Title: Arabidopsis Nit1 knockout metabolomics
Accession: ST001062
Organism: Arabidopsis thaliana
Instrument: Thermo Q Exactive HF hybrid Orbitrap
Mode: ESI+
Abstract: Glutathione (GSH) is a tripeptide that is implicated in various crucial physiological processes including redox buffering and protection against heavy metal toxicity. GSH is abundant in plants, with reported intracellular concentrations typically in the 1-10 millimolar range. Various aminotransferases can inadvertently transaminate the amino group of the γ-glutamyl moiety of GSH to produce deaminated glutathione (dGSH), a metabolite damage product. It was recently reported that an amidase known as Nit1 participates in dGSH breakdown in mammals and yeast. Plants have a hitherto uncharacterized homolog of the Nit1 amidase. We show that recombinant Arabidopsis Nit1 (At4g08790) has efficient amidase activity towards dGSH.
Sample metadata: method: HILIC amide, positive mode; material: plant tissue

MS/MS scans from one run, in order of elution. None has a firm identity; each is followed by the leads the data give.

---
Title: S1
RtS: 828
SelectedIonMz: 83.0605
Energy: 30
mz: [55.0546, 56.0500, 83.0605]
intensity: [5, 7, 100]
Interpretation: Ion C4H7N2+, likely [M+H]+ of C4H6N2; structure open. Confidence 0.93.
Peaks: m/z 83.0605 C4H7N2+ (precursor); m/z 56.0500 C3H6N+
Chance of each structure for C4H6N2 [M+H]+: Fomepizole, Cc1cn[nH]c1 0.21; 4-methylimidazole, Cc1cnc[nH]1 0.05; N-methylpyrazole, Cn1cccn1 0.04; 5-methyl-1H-pyrazole, Cc1ccn[nH]1 0.03; 1-Methylimidazole, Cn1ccnc1 0.03; something else 0.64

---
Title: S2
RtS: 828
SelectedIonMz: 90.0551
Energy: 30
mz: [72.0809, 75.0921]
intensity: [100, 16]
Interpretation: The ion is C3H8NO2+. A better scan would help confirm this. Much of the strong signal is not assigned to this ion.

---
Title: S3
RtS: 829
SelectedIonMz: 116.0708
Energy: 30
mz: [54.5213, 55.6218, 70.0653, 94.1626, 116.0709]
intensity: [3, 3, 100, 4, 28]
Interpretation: [M+H]+ of C5H9NO2, probably Proline, O=C(O)C1CCCN1. Class: Carboxylic acids and derivatives. A better scan would help confirm this. Confidence 0.84.
Peaks: m/z 116.0709 C5H10NO2+ (precursor); m/z 70.0653 C4H8N+ pyrrolinium (proline/pyrrolidine immonium)
Chance of each structure for C5H9NO2 [M+H]+: Proline, O=C(O)C1CCCN1 0.84; something else 0.16

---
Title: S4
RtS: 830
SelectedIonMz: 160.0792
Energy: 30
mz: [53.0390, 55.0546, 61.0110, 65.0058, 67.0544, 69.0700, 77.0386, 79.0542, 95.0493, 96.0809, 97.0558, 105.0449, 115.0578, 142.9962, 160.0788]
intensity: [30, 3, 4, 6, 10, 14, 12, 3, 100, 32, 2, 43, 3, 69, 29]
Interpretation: Tentatively 6-methylsulfinylhexanenitrile, C[S+]([O-])CCCCCC#N (C7H13NOS, [M+H]+). Confidence 0.52.
Peaks: m/z 160.0788 C7H14NOS+ (precursor); m/z 96.0809 C6H10N+; m/z 95.0493 C6H7O+; m/z 77.0386 C6H5+; m/z 69.0700 C5H9+; m/z 67.0544 C5H7+; m/z 65.0058 CH5OS+; m/z 53.0390 C4H5+
Chance of each structure for C7H13NOS [M+H]+: 6-methylsulfinylhexanenitrile, C[S+]([O-])CCCCCC#N 0.52; 6-(methylthio)hexanenitrile oxide, CSCCCCCC#[N+][O-] 0.07; something else 0.41

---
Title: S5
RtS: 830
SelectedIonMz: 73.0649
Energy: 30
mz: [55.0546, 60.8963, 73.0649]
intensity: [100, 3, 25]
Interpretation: The ion is C4H9O+. Confidence 1.00.
Peaks: m/z 73.0649 C4H9O+ (precursor); m/z 55.0546 C4H7+
Chance of each structure for C4H8O [M+H]+: 2-methylpropanal, CC(C)C=O 0.14; Butanone, CCC(C)=O 0.08; Butanal, CCCC=O 0.04; something else 0.74

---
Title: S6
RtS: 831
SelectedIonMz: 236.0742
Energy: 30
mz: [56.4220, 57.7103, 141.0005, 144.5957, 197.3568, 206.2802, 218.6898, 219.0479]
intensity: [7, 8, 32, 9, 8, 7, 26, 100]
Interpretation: Best structure, with high confidence: Diphenylsulfone, O=S(=O)(c1ccccc1)c1ccccc1 (C12H10O2S, [M+NH4]+). Confidence 0.95.
Peaks: m/z 219.0479 C12H11O2S+; m/z 141.0005 C6H5O2S+ (*S(=O)(=O)c1ccccc1)
Chance of each structure for C12H10O2S [M+NH4]+: Diphenylsulfone, O=S(=O)(c1ccccc1)c1ccccc1 0.95; something else 0.05

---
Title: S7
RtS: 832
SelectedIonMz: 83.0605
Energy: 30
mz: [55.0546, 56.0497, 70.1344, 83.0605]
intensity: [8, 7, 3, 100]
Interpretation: Ion C4H7N2+, likely [M+H]+ of C4H6N2; structure open.

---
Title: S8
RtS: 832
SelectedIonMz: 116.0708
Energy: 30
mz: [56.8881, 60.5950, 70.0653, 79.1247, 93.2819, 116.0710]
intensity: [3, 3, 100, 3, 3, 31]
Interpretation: Ion C5H10NO2+, likely [M+H]+ of C5H9NO2; structure open. Class: Carboxylic acids and derivatives. A better scan would help confirm this. Confidence 0.73.
Peaks: m/z 116.0710 C5H10NO2+ (precursor); m/z 70.0653 C4H8N+
Chance of each structure for C5H9NO2 [M+H]+: Proline, O=C(O)C1CCCN1 0.32; something else 0.68
